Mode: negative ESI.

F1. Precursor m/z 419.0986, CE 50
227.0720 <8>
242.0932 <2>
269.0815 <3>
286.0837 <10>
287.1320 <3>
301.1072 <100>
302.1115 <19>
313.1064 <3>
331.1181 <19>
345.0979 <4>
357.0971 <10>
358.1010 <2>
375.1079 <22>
Tentative composition C20H19O10-. Confidence 0.80.
Fragment ions: m/z 227.0720 C14H11O3- | m/z 301.1072 C17H17O5- | m/z 331.1181 C18H19O6- (loss of C2O4) | m/z 357.0971 C19H17O7- (loss of CH2O3) | m/z 375.1079 C19H19O8- (loss of CO2)
